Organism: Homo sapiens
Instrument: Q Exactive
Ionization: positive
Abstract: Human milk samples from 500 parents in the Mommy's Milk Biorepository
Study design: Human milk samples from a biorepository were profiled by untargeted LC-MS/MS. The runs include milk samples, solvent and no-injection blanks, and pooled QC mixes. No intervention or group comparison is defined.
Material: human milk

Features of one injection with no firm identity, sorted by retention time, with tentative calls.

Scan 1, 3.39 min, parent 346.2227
346.223/23 (C17H32NO6+ (precursor))
329.711/5
286.201/27 (C15H28NO4+)
231.143/12
230.139/100 (C11H20NO4+)
174.076/6 (C7H12NO4+)
158.118/5 (C8H16NO2+)
97.065/5 (C6H9O+)
80.948/19
80.095/4
Best ion formula, uncertain: C17H32NO6+. This spectrum alone may not be enough to confirm it.
Chance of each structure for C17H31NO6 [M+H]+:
CC(O)C(NC(=O)CCCCCCCCCCCC(=O)O)C(=O)O 23%
COC(=O)CCCCCCCCCCC(=O)NC(C(=O)O)C(C)O 4%
none of these 73%

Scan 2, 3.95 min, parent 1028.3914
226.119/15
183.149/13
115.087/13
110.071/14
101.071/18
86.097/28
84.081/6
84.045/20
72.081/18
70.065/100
Fragments with one fitting formula: 115.087 C5H11N2O+, 110.071 C5H8N3+, 101.071 C4H9N2O+, 86.097 C5H12N+, 84.081 C5H10N+, 84.045 C4H6NO+, 72.081 C4H10N+, 70.065 C4H8N+. Often a marker: 86.097 (leucine or isoleucine immonium), 84.045 (glutamate or glutamine fragment), 70.065 (proline immonium); isomers are possible. No formula scored well. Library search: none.

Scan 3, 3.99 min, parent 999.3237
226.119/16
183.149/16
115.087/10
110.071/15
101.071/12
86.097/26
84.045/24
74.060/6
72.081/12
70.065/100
Fragments with one fitting formula: 115.087 C5H11N2O+, 110.071 C5H8N3+, 101.071 C4H9N2O+, 86.097 C5H12N+, 84.045 C4H6NO+, 74.060 C3H8NO+, 72.081 C4H10N+, 70.065 C4H8N+. Often a marker: 86.097 (leucine or isoleucine immonium), 84.045 (glutamate or glutamine fragment), 70.065 (proline immonium); isomers are possible. No formula scored well. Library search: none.

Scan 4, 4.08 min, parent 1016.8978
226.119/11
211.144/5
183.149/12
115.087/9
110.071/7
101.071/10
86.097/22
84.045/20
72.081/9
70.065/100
Fragments with one fitting formula: 115.087 C5H11N2O+, 110.071 C5H8N3+, 101.071 C4H9N2O+, 86.097 C5H12N+, 84.045 C4H6NO+, 72.081 C4H10N+, 70.065 C4H8N+. Often a marker: 86.097 (leucine or isoleucine immonium), 84.045 (glutamate or glutamine fragment), 70.065 (proline immonium); isomers are possible. No formula scored well. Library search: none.

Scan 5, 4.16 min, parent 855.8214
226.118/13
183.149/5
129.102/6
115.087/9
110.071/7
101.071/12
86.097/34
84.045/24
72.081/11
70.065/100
Fragments with one fitting formula: 129.102 C6H13N2O+, 115.087 C5H11N2O+, 110.071 C5H8N3+, 101.071 C4H9N2O+, 86.097 C5H12N+, 84.045 C4H6NO+, 72.081 C4H10N+, 70.065 C4H8N+. Often a marker: 86.097 (leucine or isoleucine immonium), 84.045 (glutamate or glutamine fragment), 70.065 (proline immonium); isomers are possible. No formula scored well. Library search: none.

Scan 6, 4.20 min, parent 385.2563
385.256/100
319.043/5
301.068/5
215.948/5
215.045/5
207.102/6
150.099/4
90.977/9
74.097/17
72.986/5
Fragments with one fitting formula: 74.097 C4H12N+. No formula scored well. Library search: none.

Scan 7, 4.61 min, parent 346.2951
285.299/40
284.295/100 (C18H38NO+)
261.144/40
135.117/88 (C10H15+)
109.101/46 (C8H13+)
95.086/55 (C7H11+)
90.977/33
81.070/46 (C6H9+)
80.948/91
57.070/37 (C4H9+)
Best ion formula, uncertain: C19H40NO4+. This spectrum alone may not be enough to confirm it.

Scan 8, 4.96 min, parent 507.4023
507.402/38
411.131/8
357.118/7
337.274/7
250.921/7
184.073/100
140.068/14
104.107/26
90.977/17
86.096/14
Fragments with one fitting formula: 104.107 C5H14NO+, 86.096 C5H12N+. Often a marker: 104.107 (choline); isomers are possible. No formula scored well. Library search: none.

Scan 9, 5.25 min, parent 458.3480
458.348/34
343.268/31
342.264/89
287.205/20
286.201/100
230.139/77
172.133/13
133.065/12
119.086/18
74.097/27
Candidate ion formulas, none certain: C25H48NO6+ 0.71. Assuming C25H48NO6+: assigned ions: 342.264 C19H36NO4+, 286.201 C15H28NO4+, 230.139 C11H20NO4+, 172.133 C9H18NO2+, 133.065 C9H9O+, 119.086 C9H11+, 74.097 C4H12N+. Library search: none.

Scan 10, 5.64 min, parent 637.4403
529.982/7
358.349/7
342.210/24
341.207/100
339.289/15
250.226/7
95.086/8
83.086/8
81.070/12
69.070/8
Fragments with one fitting formula: 95.086 C7H11+, 83.086 C6H11+, 81.070 C6H9+, 69.070 C5H9+. Candidate ion formulas, none certain: C33H62N2NaO8+ 0.31. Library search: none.

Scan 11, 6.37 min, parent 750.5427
361.274/76 (C23H37O3+)
184.074/52 (C5H15NO4P+)
119.086/66 (C9H11+)
107.086/56 (C8H11+)
95.086/85 (C7H11+)
93.070/78 (C7H9+)
91.054/74 (C7H7+)
81.070/100 (C6H9+)
79.055/69 (C6H7+)
67.055/74 (C5H7+)
Best ion formula, uncertain: C43H77NO7P+.

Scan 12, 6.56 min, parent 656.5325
133.086/26
117.091/33 (C6H13O2+)
97.101/18 (C7H13+)
89.060/100
85.101/59 (C6H13+)
73.065/20 (C4H9O+)
71.086/64 (C5H11+)
69.070/16 (C5H9+)
59.050/21 (C3H7O+)
57.070/82 (C4H9+)
Tentatively CCCCCCCCCCCCCCCCOCCOCCOCCOCCOCCOCCOCCOCCOCCO or a related isomer (C34H70O10, [M+NH4]+).
Chance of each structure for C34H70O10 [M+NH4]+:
CCCCCCCCCCCCCCCCOCCOCCOCCOCCOCCOCCOCCOCCOCCO 68%
none of these 32%

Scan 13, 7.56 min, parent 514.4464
285.242/63 (C17H33O3+)
270.243/23 (C16H32NO2+)
257.211/81 (C15H29O3+)
227.201/54 (C14H27O2+)
135.117/100 (C10H15+)
121.101/29 (C9H13+)
109.101/45 (C8H13+)
107.086/30 (C8H11+)
95.086/78 (C7H11+)
57.070/26 (C4H9+)
Best ion formula, uncertain: C30H60NO5+.

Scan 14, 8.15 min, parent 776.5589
392.292/18 (C20H43NO4P+)
387.290/14 (C25H39O3+)
385.274/41 (C25H37O3+)
184.073/100 (C5H15NO4P+)
95.086/24 (C7H11+)
93.070/23 (C7H9+)
91.054/20 (C7H7+)
81.070/32 (C6H9+)
79.054/21 (C6H7+)
67.055/22 (C5H7+)
Best ion formula, uncertain: C45H79NO7P+.

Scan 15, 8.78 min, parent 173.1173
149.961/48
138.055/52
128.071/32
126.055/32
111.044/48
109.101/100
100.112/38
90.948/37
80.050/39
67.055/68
The ion is C9H17O3+. Much of the strong signal is not assigned to this ion.

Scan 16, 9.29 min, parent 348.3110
314.277/16
313.274/100 (C19H37O3+)
239.237/24 (C16H31O+)
109.101/17 (C8H13+)
95.086/31 (C7H11+)
85.101/29 (C6H13+)
83.086/17 (C6H11+)
81.070/31 (C6H9+)
71.086/29 (C5H11+)
57.070/35 (C4H9+)
Probably MG 16:0, C19H38O4, as [M+NH4]+.
